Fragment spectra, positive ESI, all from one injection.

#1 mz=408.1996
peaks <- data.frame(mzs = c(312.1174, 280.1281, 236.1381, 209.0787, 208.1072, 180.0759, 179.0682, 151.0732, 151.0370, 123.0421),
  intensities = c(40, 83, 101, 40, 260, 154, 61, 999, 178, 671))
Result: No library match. Formula candidates: C19H31NNaO7+ (87% of fragment height). Retention time: 9.7 min.

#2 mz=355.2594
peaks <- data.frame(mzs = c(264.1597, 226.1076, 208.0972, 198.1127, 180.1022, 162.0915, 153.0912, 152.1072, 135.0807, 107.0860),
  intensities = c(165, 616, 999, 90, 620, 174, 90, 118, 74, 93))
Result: Likely formula C19H31NO4 ([M+NH4]+, ion C19H35N2O4+). Retention time: 9.7 min.
Peak formulas, by exact mass: 107.0860: C8H11+; 135.0807: C9H11O+; 152.1072: C9H14NO+; 153.0912: C9H13O2+; 162.0915: C10H12NO+; 180.1022: C10H14NO2+; 198.1127: C10H16NO3+; 226.1076: C11H16NO4+

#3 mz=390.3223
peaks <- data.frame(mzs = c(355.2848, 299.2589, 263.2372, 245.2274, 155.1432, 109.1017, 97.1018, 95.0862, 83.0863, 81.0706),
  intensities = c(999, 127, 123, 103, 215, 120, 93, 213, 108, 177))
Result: Likely the lipid MG 18:1;O (C21H40O5, [M+NH4]+). Retention time: 9.6 min.
Peak formulas, by exact mass: 81.0706: C6H9+; 83.0863: C6H11+; 95.0862: C7H11+; 97.1018: C7H13+; 109.1017: C8H13+; 155.1432: C10H19O+; 245.2274: C18H29+; 263.2372: C18H31O+; 299.2589: C18H35O3+; 355.2848: C21H39O4+

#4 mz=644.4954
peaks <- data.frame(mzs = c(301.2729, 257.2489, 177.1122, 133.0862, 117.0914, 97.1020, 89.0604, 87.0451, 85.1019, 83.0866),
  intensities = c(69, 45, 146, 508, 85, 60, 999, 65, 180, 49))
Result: [M+NH4]+ of C32H66O11; a weak lead is CCCCCCCCCCCCOCCOCCOCCOCCOCCOCCOCCOCCOCCOCCO or something close to it. Class: Organooxygen compounds. Retention time: 9.8 min.
Candidates for C32H66O11 [M+NH4]+, with the chance of each: CCCCCCCCCCCCOCCOCCOCCOCCOCCOCCOCCOCCOCCOCCO 0.67; CC(C)CC(C)CC(CC(C)C)OCCOCCOCCOCCOCCOCCOCCOCCOCCOCCO 0.03; other 0.30
Peak formulas, by exact mass: 83.0866: C6H11+; 85.1019: C6H13+; 87.0451: C4H7O2+; 89.0604: C4H9O2+; 97.1020: C7H13+; 117.0914: C6H13O2+; 133.0862: C6H13O3+; 177.1122: C8H17O4+; 257.2489: C16H33O2+

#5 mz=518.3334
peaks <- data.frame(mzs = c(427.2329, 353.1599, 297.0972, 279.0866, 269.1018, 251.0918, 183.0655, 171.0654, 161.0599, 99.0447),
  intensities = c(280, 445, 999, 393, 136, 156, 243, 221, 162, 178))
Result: Best ion formula, uncertain: C26H48NO9+. This scan alone may not settle the call. Retention time: 9.8 min.

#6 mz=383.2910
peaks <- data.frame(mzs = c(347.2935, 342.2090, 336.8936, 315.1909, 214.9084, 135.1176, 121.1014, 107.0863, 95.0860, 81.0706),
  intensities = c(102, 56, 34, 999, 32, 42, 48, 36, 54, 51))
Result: Best ion formula, uncertain: C21H39N2O4+. This ion alone may not settle the call. Some main peaks are unassigned, so the spectrum may be mixed. Retention time: 9.7 min.

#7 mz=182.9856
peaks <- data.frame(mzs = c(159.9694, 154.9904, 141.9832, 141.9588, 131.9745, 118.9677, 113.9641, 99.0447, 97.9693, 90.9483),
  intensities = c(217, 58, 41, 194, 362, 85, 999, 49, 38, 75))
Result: Likely inorganic or metal-containing ion. Retention time: 9.7 min.

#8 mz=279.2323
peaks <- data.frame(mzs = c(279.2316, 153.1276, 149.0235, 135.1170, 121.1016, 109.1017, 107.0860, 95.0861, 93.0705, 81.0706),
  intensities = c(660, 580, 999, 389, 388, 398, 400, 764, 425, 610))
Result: Composition C18H31O2+; not identified further. Class: Fatty Acyls. Retention time: 9.7 min.
Peak formulas, by exact mass: 81.0706: C6H9+; 93.0705: C7H9+; 95.0861: C7H11+; 107.0860: C8H11+; 109.1017: C8H13+; 121.1016: C9H13+; 135.1170: C10H15+; 153.1276: C10H17O+; 279.2316: C18H31O2+ (precursor)

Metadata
Organism or sample type: Mus musculus
Instrument: Q Exactive
Preparation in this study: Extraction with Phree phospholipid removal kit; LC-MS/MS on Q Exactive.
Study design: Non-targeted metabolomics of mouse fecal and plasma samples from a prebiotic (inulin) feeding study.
Treatment: inulin prebiotic
Extract: Phree phospholipid removal kit
Material: plasma
Title: Plasma and Fecal Samples
MassIVE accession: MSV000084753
